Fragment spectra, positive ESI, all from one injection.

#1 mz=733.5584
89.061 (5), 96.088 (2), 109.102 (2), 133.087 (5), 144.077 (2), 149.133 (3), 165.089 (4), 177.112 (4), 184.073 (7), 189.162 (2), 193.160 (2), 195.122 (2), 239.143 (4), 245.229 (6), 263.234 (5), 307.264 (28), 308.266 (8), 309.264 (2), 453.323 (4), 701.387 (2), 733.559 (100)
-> Low-mass fragments fit 149.133 C11H17+, 144.077 C5H10N3O2+. Elutes at 9.4 min.

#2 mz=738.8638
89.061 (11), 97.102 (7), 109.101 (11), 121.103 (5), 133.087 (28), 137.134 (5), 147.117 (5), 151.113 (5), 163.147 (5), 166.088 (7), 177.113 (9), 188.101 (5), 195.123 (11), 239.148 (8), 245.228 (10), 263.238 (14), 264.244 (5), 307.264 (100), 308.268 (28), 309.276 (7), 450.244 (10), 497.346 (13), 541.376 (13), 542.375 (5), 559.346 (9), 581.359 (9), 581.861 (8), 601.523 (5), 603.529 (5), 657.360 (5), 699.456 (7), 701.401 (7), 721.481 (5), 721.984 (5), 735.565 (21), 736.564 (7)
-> Low-mass fragments fit 147.117 C11H15+, 109.101 C8H13+. Elutes at 9.8 min.

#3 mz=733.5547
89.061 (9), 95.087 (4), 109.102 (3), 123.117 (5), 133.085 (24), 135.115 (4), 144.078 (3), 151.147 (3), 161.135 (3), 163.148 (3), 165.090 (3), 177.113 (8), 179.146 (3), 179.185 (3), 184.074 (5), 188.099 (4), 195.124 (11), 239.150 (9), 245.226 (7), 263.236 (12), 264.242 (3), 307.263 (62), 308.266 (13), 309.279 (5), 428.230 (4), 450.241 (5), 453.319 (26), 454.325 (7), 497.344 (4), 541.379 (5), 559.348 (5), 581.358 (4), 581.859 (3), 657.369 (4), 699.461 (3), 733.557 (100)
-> Low-mass fragments fit 163.148 C12H19+, 123.117 C9H15+. Elutes at 9.9 min.

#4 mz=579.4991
81.072 (15), 83.088 (23), 95.087 (29), 97.102 (32, C7H13+), 107.086 (16, C8H11+), 109.102 (35), 111.118 (27), 119.086 (15, C9H11+), 121.102 (22, C9H13+), 123.117 (31, C9H15+), 133.102 (24, C10H13+), 135.115 (19), 137.096 (19, C9H13O+), 137.132 (21, C10H17+), 139.109 (14), 147.117 (43, C11H15+), 149.133 (19, C11H17+), 151.111 (26, C10H15O+), 151.148 (14, C11H19+), 153.127 (19, C10H17O+), 161.134 (36, C12H17+), 163.149 (19, C12H19+), 165.128 (24, C11H17O+), 167.145 (14), 175.149 (21, C13H19+), 179.143 (19, C12H19O+), 179.180 (13, C13H23+), 181.158 (13), 189.164 (17, C14H21+), 193.160 (18), 207.174 (13, C14H23O+), 245.226 (100, C18H29+), 246.228 (16), 263.237 (87, C18H31O+), 264.239 (22), 577.523 (16)
-> Best ion formula, uncertain: C36H67O5+. Estimated probability 0.52. Elutes at 9.9 min.
Chance of each structure for C36H66O5 [M+H]+: CCCCCCC(O)CC=CCCCCCCCC(=O)OC(CC=CCCCCCCCC(=O)O)CCCCCC (0.16) | CCCCCCC(O)CC=CCCCCCCCC(=O)OC(=O)CCCCCCCC=CCC(O)CCCCCC (0.07) | CCCCCCC(CC=CCCCCCCCC(=O)O)OC(CC=CCCCCCCCC(=O)O)CCCCCC (0.05) | 10-[(Z)-10-hydroxyoctadec-12-enoyl]oxyoctadec-12-enoic acid, CCCCCC=CCC(O)CCCCCCCCC(=O)OC(CC=CCCCCC)CCCCCCCCC(=O)O (0.03) | not listed (0.69)

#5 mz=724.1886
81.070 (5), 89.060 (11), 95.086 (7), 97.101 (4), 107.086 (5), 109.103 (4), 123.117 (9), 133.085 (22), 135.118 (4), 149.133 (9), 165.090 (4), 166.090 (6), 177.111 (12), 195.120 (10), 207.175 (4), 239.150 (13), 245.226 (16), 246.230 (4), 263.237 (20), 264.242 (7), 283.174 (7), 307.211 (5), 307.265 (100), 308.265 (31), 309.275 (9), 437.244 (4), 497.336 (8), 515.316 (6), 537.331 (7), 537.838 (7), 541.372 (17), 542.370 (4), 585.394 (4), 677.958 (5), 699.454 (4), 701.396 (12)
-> Low-mass fragments fit 123.117 C9H15+, 89.060 C4H9O2+. Elutes at 9.9 min.

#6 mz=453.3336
165.090 (5), 186.996 (4), 187.037 (100, C9H8NaO3+), 188.041 (11), 189.094 (7), 205.048 (10), 453.333 (23, C28H46NaO3+ precursor)
-> Best ion formula, uncertain: C28H46NaO3+. Estimated probability 0.58. Elutes at 10.0 min.
Chance of each structure for C28H46O3 [M+Na]+: Cc1c(O)cc2c(c1C=O)OC(C)(CCCC(C)CCCC(C)CCCC(C)C)CC2 (0.11) | Cc1cc(O)c(C=O)c2c1OC(C)(CCCC(C)CCCC(C)CCCC(C)C)CC2 (0.10) | CC(=O)c1c(O)ccc2c1OC(C)(CCCC(C)CCCC(C)CCCC(C)C)CC2 (0.06) | CC(=O)c1cc2c(cc1O)OC(C)(CCCC(C)CCCC(C)CCCC(C)C)CC2 (0.04) | not listed (0.69)

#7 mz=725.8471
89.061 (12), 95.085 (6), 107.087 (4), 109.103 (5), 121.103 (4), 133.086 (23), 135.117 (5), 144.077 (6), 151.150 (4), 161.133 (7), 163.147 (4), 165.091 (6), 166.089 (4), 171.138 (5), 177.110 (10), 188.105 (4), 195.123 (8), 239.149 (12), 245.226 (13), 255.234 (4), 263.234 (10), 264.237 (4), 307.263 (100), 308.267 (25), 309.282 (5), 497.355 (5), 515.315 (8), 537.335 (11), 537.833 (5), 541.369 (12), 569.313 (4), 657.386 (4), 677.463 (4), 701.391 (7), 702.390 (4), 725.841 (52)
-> Low-mass fragments fit 161.133 C12H17+, 144.077 C5H10N3O2+. Elutes at 10.0 min.

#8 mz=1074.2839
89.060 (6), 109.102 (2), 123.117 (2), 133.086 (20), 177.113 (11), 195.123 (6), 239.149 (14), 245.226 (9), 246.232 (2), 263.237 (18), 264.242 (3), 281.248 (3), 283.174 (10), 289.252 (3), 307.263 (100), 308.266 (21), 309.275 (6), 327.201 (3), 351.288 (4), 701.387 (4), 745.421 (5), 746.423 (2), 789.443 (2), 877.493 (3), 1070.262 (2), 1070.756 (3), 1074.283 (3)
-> Low-mass fragments fit 133.086 C6H13O3+, 89.060 C4H9O2+. Often a marker: 133.086 (polyethylene glycol unit); isomers are possible. Elutes at 10.1 min.

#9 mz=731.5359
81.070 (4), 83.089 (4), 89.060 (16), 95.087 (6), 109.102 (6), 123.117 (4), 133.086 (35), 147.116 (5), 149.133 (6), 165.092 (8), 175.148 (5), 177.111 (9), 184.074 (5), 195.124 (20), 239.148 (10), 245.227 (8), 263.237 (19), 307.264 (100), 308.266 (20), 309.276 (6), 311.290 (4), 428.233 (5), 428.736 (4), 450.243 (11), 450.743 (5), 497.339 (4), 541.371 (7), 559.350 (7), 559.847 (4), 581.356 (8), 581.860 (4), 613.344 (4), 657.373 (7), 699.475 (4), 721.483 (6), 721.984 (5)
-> Low-mass fragments fit 149.133 C11H17+, 133.086 C6H13O3+. Often a marker: 133.086 (polyethylene glycol unit); isomers are possible. Elutes at 10.1 min.

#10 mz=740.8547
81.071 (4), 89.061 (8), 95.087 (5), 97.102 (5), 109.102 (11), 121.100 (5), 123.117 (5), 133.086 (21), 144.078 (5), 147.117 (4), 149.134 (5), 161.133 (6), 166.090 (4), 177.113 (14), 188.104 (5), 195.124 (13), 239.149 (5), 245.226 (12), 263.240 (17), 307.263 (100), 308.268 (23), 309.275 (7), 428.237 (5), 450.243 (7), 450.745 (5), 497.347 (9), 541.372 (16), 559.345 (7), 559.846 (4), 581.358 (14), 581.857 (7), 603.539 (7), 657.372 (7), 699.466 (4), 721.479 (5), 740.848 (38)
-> Low-mass fragments fit 161.133 C12H17+, 133.086 C6H13O3+. Often a marker: 133.086 (polyethylene glycol unit); isomers are possible. Elutes at 10.1 min.

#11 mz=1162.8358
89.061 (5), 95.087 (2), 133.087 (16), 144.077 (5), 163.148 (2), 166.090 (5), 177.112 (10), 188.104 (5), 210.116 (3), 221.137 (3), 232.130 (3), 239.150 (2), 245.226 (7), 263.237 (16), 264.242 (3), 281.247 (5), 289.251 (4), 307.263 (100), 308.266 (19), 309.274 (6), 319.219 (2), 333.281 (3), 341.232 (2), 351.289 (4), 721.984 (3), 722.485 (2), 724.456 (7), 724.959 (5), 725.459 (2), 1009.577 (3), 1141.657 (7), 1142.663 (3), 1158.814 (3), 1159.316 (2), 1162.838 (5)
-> Low-mass fragments fit 144.077 C5H10N3O2+, 133.087 C6H13O3+. Often a marker: 133.087 (polyethylene glycol unit); isomers are possible. Elutes at 10.3 min.

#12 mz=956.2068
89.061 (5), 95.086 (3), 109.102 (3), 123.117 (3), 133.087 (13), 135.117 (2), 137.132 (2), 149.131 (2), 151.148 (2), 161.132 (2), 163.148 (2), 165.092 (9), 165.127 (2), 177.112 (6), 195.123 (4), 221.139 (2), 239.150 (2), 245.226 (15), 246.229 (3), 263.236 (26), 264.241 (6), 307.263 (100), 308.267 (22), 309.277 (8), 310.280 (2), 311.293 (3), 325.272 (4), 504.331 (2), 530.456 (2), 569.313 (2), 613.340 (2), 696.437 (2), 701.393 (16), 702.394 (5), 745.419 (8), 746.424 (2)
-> Low-mass fragments fit 165.092 C10H13O2+, 133.087 C6H13O3+. Elutes at 10.3 min.

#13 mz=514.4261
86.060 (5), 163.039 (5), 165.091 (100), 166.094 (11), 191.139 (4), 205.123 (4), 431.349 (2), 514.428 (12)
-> Ranked ion formulas (unconfirmed): C33H56NO3+ 0.82. If right, neutral C33H55NO3, [M+H]+. Under C33H56NO3+: assigned ions: 165.091 C10H13O2+, 163.039 C9H7O3+, 86.060 C4H8NO+. Elutes at 10.4 min.

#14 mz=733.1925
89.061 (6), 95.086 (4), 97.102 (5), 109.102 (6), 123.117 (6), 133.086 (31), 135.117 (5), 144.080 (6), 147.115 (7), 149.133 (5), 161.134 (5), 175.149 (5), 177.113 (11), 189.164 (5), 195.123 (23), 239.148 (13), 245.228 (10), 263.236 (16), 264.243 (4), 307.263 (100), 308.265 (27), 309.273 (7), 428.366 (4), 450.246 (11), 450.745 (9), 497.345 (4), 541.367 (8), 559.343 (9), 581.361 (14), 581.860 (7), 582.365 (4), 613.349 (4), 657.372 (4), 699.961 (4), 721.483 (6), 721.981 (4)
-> Low-mass fragments fit 149.133 C11H17+, 135.117 C10H15+, 133.086 C6H13O3+, 123.117 C9H15+. Often a marker: 133.086 (polyethylene glycol unit); isomers are possible. Elutes at 10.5 min.

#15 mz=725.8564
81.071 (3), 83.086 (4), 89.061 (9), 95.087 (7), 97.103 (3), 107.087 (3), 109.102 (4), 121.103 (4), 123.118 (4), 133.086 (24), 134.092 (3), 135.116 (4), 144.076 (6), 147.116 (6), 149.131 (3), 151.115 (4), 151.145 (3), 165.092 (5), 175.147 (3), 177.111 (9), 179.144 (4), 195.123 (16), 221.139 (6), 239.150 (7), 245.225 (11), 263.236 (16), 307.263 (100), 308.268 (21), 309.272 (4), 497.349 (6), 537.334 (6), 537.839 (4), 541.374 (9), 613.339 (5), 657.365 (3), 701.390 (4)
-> Low-mass fragments fit 165.092 C10H13O2+, 133.086 C6H13O3+. Often a marker: 133.086 (polyethylene glycol unit); isomers are possible. Elutes at 10.6 min.

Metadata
Source given for the study: food metagenome
MS platform: maXis
Preparation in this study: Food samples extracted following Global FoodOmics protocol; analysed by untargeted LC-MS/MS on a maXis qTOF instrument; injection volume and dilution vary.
Material: Yerba Mate Traditional
Method: dilution 1x
Study: GFOP - subsets - Qemistree
Accession: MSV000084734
